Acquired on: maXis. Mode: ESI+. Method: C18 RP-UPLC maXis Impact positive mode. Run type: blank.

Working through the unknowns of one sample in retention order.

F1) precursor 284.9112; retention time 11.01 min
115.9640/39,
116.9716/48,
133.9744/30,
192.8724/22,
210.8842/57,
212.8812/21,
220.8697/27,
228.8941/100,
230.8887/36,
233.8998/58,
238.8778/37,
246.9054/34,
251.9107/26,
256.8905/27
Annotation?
Likely inorganic or metal-containing ion. (p = 0.80)

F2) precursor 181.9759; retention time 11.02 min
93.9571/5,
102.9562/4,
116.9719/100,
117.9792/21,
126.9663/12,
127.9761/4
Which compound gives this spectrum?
Likely inorganic or metal-containing ion. (p = 0.80)

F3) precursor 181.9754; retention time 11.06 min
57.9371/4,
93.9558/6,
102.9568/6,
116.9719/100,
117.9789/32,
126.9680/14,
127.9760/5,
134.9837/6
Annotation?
Likely inorganic or metal-containing ion. (p = 0.80)

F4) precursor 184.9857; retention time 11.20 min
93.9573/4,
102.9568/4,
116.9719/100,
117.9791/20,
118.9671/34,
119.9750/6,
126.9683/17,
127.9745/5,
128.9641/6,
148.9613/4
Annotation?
Likely inorganic or metal-containing ion. (p = 0.80)

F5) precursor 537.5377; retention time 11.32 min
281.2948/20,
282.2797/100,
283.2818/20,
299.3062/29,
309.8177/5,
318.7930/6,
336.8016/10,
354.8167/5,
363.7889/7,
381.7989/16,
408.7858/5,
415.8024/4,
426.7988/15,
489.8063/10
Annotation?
Tentatively N-[2-(hexadecanoylamino)ethyl]hexadecanamide, CCCCCCCCCCCCCCCC(=O)NCCNC(=O)CCCCCCCCCCCCCCC or a related isomer (C34H68N2O2, [M+H]+). Class: Fatty Acyls. (p = 0.66).
Peaks: m/z 299.3062 C18H39N2O+; m/z 282.2797 C18H36NO+; m/z 281.2948 C18H37N2+
Ranked candidates for C34H68N2O2 [M+H]+: N-[2-(hexadecanoylamino)ethyl]hexadecanamide, CCCCCCCCCCCCCCCC(=O)NCCNC(=O)CCCCCCCCCCCCCCC, p=66%; something else, p=34%

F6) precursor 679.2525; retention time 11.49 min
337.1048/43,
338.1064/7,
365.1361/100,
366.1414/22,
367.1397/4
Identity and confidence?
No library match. Ranked ion formulas (unconfirmed): C40H39O10+ (score 0.18, explains 100%).

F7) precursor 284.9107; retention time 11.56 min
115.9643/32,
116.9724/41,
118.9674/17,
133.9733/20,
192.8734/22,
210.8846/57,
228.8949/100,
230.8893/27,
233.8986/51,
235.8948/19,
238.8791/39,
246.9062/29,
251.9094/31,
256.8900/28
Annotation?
Likely inorganic or metal-containing ion. (p = 0.80)

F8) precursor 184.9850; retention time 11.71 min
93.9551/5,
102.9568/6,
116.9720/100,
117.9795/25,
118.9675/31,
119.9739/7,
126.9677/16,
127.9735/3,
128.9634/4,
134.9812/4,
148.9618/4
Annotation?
Likely inorganic or metal-containing ion. (p = 0.80)

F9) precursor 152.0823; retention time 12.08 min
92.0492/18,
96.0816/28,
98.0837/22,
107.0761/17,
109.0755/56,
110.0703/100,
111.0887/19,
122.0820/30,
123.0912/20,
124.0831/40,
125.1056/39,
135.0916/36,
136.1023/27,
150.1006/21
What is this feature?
Ion C7H10N3O+, likely [M+H]+ of C7H9N3O; structure open.

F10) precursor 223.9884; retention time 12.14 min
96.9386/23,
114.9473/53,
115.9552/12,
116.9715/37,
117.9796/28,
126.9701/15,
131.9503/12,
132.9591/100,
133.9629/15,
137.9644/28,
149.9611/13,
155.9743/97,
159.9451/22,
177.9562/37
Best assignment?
Likely inorganic or metal-containing ion. (p = 0.80)

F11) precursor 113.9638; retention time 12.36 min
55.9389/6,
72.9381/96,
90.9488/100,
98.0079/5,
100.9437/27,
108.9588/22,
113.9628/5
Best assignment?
Likely inorganic or metal-containing ion. (p = 0.80)

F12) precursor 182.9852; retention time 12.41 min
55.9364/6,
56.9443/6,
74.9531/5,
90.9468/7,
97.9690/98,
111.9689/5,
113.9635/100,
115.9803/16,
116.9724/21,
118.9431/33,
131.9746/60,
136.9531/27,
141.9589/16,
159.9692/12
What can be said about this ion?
Likely inorganic or metal-containing ion. (p = 0.80)

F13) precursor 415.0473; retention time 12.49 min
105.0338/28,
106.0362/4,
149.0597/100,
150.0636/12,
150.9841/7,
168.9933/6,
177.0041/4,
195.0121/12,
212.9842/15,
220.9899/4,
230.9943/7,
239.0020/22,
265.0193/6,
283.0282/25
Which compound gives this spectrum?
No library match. Ranked ion formulas (unconfirmed): C18H16NaO8S+ (score 0.14, explains 96%).
